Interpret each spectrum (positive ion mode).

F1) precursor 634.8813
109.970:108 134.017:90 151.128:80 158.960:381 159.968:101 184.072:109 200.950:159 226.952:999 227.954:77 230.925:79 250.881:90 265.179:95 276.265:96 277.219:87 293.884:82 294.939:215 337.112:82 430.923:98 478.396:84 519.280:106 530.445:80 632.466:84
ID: Likely inorganic or metal-containing ion. A better scan would help confirm this. Confidence 0.74. Retention 10.3 min.

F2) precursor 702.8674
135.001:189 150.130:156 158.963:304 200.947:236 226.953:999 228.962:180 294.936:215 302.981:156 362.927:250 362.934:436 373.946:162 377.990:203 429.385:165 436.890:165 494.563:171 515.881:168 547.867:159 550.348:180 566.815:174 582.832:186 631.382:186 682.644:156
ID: Likely salt cluster ion: C7H14O21P2Na9+. A better scan would help confirm this. Confidence 0.68. Retention 10.3 min.

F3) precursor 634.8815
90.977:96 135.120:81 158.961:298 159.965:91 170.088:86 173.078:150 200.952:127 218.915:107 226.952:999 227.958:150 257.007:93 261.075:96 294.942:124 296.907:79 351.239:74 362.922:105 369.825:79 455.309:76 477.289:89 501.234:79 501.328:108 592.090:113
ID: Likely inorganic or metal-containing ion. A better scan would help confirm this. Confidence 0.73. Retention 10.4 min.

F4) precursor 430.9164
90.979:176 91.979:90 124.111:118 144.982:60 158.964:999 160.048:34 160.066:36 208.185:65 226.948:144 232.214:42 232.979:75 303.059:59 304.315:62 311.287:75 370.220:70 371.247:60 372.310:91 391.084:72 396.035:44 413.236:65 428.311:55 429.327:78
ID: Likely inorganic or metal-containing ion. Confidence 0.80. Retention 10.5 min.

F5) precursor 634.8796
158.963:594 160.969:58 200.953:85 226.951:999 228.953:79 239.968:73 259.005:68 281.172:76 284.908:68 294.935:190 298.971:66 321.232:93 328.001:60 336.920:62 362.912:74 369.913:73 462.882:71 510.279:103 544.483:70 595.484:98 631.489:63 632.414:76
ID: Likely inorganic or metal-containing ion. A better scan would help confirm this. Confidence 0.78. Retention 10.8 min.

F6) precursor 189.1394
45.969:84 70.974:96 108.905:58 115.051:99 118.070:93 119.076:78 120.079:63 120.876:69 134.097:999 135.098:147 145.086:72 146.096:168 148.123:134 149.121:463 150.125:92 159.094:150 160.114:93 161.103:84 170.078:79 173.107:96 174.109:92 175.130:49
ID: Ion C12H17N2+, likely [M+H]+ of C12H16N2; structure open. A better scan would help confirm this. Confidence 0.75. Retention 10.8 min.
Candidates for C12H16N2 [M+H]+, with the chance of each: Ipidacrine, Nc1c2c(nc3c1CCC3)CCCC2 (0.14) | other (0.86)
Annotated peaks: 173.107 C11H13N2+ (CH4 lost) | 146.096 C10H12N+ (C2H5N lost) | 134.097 C9H12N+ (C3H5N lost)

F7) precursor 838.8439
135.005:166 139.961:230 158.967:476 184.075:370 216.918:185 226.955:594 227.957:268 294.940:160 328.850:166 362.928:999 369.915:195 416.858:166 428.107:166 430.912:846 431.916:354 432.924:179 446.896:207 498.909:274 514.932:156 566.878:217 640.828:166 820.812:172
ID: Likely salt cluster ion: C12H8O20F6Na11+. A better scan would help confirm this. Confidence 0.88. Retention 10.9 min.

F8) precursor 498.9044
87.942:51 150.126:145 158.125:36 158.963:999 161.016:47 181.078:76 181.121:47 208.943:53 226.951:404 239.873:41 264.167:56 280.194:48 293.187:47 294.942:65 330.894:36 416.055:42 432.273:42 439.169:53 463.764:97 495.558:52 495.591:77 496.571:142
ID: Likely inorganic or metal-containing ion. A better scan would help confirm this. Confidence 0.76. Retention 10.9 min.

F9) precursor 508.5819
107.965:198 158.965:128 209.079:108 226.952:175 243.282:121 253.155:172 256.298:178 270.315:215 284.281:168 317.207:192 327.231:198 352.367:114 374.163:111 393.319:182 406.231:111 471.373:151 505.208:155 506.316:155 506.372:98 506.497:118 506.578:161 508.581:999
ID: Ion formula probably C35H74N+. Some main peaks are unassigned, so the spectrum may be mixed. Retention 11.0 min.

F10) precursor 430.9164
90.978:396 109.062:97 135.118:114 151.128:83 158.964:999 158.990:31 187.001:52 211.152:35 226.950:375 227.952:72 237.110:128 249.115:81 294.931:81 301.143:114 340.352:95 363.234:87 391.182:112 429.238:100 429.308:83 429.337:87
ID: Likely inorganic or metal-containing ion. A better scan would help confirm this. Confidence 0.72. Retention 11.1 min.

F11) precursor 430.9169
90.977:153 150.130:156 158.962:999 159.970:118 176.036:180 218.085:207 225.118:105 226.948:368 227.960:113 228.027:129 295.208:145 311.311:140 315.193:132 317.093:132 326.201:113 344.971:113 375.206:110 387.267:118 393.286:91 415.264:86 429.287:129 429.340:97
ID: Likely inorganic or metal-containing ion. A better scan would help confirm this. Confidence 0.73. Retention 11.1 min.

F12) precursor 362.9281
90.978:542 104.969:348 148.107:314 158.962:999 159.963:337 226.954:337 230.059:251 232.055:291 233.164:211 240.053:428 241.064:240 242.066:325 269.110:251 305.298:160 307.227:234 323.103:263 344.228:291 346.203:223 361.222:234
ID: Likely inorganic or metal-containing ion. A better scan would help confirm this. Confidence 0.77. Retention 11.1 min.

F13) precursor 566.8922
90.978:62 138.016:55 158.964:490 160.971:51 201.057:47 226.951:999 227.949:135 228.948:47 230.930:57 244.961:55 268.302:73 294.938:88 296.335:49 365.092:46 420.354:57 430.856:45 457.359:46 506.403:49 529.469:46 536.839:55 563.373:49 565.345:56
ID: Likely salt cluster ion: C8O8F12Na5+. Confidence 0.53. Retention 11.3 min.

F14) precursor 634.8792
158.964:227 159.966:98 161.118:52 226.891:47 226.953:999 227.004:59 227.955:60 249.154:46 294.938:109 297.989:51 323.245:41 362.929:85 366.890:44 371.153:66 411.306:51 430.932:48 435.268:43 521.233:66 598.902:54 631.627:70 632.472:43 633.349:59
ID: Likely inorganic or metal-containing ion. A better scan would help confirm this. Confidence 0.78. Retention 11.3 min.

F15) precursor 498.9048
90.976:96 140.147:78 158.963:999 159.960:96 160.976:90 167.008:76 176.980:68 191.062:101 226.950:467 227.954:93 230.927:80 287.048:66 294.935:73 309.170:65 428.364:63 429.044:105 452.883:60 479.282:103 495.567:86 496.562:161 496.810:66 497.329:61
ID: Likely inorganic or metal-containing ion. A better scan would help confirm this. Confidence 0.78. Retention 11.4 min.

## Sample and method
Organism or sample type: Acropora yongei
MS platform: maXis
Method: C18 UPLC, positive ESI, maXis Q-TOF
Extract: 70% methanol
Material: coral tissue extract
Data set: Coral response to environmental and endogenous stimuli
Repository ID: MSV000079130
